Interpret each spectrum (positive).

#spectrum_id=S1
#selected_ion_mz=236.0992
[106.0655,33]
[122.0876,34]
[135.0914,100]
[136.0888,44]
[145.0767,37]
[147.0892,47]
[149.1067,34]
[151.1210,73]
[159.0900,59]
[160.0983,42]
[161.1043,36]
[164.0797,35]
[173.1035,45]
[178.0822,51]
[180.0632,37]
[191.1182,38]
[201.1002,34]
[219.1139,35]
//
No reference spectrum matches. Formula: undetermined. Fragments with one fitting formula: 135.0914 C8H11N2+, 106.0655 C7H8N+. Retention 3.9 min.

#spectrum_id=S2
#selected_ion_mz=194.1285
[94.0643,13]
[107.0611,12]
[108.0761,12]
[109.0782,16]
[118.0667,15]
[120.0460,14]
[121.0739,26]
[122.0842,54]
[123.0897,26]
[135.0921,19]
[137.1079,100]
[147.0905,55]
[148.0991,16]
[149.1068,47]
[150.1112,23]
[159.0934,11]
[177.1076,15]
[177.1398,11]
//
Ion C10H16N3O+, likely [M+H]+ of C10H15N3O; structure open. Confidence 0.85. Retention 4.1 min.
Peak formulas, by exact mass: 149.1068 = C9H13N2+ (CH3NO lost); 148.0991 = C9H12N2+•; 147.0905 = C9H11N2+ (CH5NO lost); 137.1079 = C8H13N2+ (C2H3NO lost); 135.0921 = C8H11N2+ (C2H5NO lost); 122.0842 = C7H10N2+•; 107.0611 = C6H7N2+ (C4H9NO lost); 94.0643 = C6H8N+
Chance of each structure for C10H15N3O [M+H]+: 31% Sabcomeline, CON=C(C#N)C1CN2CCC1CC2; 6% CC1CCCn2c(C(=O)CN)cnc21; 63% none of these

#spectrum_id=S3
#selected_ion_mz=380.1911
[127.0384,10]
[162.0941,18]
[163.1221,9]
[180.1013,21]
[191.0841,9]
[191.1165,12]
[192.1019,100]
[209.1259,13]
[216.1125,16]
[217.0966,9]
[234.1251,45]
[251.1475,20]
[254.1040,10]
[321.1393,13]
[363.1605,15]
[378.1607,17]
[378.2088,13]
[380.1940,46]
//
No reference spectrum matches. Formula: undetermined. Mass differences fit C5H7NO3 to 251.1475. Retention 4.2 min.

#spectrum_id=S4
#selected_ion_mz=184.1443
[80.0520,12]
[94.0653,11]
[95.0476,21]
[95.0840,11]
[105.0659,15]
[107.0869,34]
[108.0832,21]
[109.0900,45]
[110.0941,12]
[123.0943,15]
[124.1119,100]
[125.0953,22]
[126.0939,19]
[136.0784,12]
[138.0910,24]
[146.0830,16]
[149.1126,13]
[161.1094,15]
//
Tentative composition C9H18N3O+. Retention 4.2 min.

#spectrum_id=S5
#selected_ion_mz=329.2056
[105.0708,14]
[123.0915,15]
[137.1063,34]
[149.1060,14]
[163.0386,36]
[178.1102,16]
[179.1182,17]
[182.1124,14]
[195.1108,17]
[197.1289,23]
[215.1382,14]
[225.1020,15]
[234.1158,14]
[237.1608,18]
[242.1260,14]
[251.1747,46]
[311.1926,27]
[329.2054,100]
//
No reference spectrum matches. Formula: undetermined. Fragments with one fitting formula: 123.0915 C7H11N2+, 105.0708 C8H9+. Retention 4.3 min.

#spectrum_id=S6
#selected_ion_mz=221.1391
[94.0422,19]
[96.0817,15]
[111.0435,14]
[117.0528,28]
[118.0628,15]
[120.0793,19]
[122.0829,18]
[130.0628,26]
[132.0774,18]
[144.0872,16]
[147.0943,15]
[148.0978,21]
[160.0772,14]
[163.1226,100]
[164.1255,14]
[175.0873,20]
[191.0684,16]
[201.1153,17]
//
Tentative composition C11H17N4O+. Another ion of the same compound would help confirm this. Some main peaks are unassigned, so the spectrum may be mixed. Retention 4.3 min.

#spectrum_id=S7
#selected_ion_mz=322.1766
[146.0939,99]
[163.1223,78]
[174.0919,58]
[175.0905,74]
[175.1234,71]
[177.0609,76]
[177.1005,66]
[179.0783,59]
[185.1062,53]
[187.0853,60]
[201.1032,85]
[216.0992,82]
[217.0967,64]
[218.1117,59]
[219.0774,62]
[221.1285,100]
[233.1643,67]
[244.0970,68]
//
Tentative composition C16H24N3O4+. This scan alone may not settle the call. Confidence 0.65. Retention 4.3 min.
Peak formulas, by exact mass: 244.0970 = C14H14NO3+ (C2H10N2O lost); 233.1643 = C14H21N2O+ (C2H3NO3 lost); 221.1285 = C12H17N2O2+; 219.0774 = C11H11N2O3+; 218.1117 = C8H16N3O4+; 217.0967 = C12H13N2O2+; 216.0992 = C8H14N3O4+; 201.1032 = C12H13N2O+; 187.0853 = C11H11N2O+; 185.1062 = C12H13N2+; 175.1234 = C11H15N2+; 174.0919 = C11H12NO+; 163.1223 = C10H15N2+

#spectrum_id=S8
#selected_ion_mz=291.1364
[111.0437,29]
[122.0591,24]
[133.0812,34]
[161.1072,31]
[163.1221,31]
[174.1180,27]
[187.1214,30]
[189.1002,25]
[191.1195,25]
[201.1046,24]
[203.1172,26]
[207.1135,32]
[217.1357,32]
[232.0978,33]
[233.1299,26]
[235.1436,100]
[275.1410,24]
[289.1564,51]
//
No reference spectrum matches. Formula: undetermined. Mass differences fit C2H2O3 to 217.1357. Retention 4.4 min.

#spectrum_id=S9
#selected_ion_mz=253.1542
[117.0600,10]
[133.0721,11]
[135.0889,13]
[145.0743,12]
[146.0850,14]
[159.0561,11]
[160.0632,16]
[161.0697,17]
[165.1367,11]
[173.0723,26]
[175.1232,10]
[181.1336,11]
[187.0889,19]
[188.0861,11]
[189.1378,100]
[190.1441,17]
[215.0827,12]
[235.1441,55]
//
Tentative composition C13H21N2O3+. Confidence 0.59. Retention 4.4 min.
Peak formulas, by exact mass: 235.1441 = C13H19N2O2+ (H2O lost); 189.1378 = C12H17N2+ (CH2O2 + H2O lost); 181.1336 = C10H17N2O+ (C3H4O2 lost); 175.1232 = C11H15N2+ (C2H6O3 lost); 146.0850 = C9H10N2+•

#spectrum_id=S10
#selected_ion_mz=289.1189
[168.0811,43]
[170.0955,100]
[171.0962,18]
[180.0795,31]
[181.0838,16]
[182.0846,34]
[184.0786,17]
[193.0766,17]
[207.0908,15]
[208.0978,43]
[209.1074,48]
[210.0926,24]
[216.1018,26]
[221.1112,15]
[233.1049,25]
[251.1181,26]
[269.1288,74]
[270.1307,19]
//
Ion C15H17N2O4+, likely [M+H]+ of C15H16N2O4; structure open. Confidence 0.90. Retention 4.5 min.
Peak formulas, by exact mass: 233.1049 = C13H15NO3+•; 216.1018 = C13H14NO2+ (C2H3NO2 lost); 210.0926 = C14H12NO+ (CH5NO3 lost); 209.1074 = C14H13N2+ (CH4O4 lost); 208.0978 = C11H14NO3+ (C4H3NO lost); 207.0908 = C14H11N2+ (CH6O4 lost); 193.0766 = C13H9N2+ (C2H8O4 lost); 182.0846 = C12H10N2+•; 180.0795 = C13H10N+; 170.0955 = C12H12N+; 168.0811 = C12H10N+
Chance of each structure for C15H16N2O4 [M+H]+: 41% O=C(O)CCC1NC(C(=O)O)Cc2c1[nH]c1ccccc21; 11% O=C(O)CCC1(C(=O)O)NCCc2c1[nH]c1ccccc21; 48% none of these

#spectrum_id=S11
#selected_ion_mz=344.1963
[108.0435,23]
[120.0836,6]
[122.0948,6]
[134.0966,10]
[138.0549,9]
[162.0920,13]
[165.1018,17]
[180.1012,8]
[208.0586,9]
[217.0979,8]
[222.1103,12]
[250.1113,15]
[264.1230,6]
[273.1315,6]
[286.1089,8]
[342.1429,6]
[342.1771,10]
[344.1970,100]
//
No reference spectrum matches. Tentative formulas, best first: C19H26N3O3+ (score 0.34, explains 51%). Fragments with one fitting formula: 134.0966 C9H12N+. Retention 4.5 min.

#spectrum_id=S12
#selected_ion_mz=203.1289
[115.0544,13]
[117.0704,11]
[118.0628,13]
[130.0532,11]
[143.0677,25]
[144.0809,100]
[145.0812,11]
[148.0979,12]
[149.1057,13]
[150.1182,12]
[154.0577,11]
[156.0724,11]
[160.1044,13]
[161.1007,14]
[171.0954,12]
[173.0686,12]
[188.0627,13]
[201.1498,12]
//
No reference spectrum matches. Tentative formulas, best first: C11H15N4+ (score 0.15, explains 35%). Fragments with one fitting formula: 144.0809 C10H10N+. Retention 4.5 min.

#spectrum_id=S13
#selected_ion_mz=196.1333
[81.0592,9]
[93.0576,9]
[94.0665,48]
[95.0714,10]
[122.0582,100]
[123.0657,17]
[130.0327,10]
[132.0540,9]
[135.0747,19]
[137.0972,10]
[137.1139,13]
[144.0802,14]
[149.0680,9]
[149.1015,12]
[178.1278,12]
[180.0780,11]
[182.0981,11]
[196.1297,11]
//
The ion is C11H18NO2+. Some main peaks are unassigned, so the spectrum may be mixed. Retention 4.5 min.

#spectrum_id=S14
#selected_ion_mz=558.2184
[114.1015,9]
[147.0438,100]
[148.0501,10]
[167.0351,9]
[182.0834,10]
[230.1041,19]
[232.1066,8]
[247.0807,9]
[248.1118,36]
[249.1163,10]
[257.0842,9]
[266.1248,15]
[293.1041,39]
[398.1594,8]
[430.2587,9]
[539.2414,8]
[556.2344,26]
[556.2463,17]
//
Ion C25H36NO13+, likely [M+H]+ of C25H35NO13; structure open. This scan alone may not settle the call. Confidence 0.73. Retention 4.6 min.
Peak formulas, by exact mass: 398.1594 = C22H24NO6+; 293.1041 = C18H15NO3+•; 266.1248 = C10H20NO7+; 248.1118 = C10H18NO6+; 247.0807 = C10H15O7+; 147.0438 = C9H7O2+

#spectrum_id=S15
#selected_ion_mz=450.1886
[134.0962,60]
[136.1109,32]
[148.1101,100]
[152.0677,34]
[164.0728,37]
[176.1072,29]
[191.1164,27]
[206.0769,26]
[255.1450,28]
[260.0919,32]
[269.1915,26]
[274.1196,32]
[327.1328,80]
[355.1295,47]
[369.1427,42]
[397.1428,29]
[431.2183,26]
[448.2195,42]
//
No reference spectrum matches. Formula: undetermined. Fragments with one fitting formula: 134.0962 C9H12N+. Retention 4.7 min.

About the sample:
Organism: Solanum tuberosum
Mass spectrometer: maXis Impact
Method: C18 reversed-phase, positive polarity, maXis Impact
Treatment: Chips
Flesh color: Purple
Material: potato tuber
Strain: All Blue
Title: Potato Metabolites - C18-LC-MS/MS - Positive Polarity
Tags: Potato metabolites
MassIVE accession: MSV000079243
